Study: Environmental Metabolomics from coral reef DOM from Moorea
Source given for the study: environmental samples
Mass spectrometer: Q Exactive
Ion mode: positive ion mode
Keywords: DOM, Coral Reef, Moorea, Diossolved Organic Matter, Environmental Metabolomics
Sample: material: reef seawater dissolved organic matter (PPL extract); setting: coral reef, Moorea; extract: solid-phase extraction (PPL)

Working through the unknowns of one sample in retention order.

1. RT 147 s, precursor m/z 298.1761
(87.044, 4%) [C4H7O2+], (99.044, 3%), (127.040, 3%), (151.086, 3%), (164.093, 13%)
(188.942, 2%), (193.098, 21%) [C10H13N2O2+], (203.082, 30%) [C11H11N2O2+], (211.109, 5%) [C10H15N2O3+], (234.114, 3%)
(235.108, 100%) [C12H15N2O3+], (253.118, 14%) [C12H17N2O4+], (280.118, 4%), (281.140, 3%)
Annotation: Best ion formula, uncertain: C14H24N3O4+. Estimated probability 0.84.

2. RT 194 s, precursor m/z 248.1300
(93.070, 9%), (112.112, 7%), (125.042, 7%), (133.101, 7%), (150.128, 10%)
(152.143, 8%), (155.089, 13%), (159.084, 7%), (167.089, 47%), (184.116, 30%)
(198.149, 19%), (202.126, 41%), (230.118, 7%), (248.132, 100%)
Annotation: Precursor loses H2O to 230.118. By mass alone: 152.143 C10H18N+, 150.128 C10H16N+, 133.101 C10H13+, 112.112 C7H14N+, 93.070 C7H9+.

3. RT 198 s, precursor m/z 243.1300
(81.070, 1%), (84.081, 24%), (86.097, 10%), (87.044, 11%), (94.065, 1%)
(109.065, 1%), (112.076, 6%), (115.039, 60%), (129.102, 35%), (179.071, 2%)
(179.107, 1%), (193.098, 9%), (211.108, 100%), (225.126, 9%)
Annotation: By mass alone: 129.102 C6H13N2O+, 87.044 C4H7O2+, 86.097 C5H12N+, 84.081 C5H10N+. Commonly read as 84.081 (lysine or pipecolate immonium), though other structures fit.
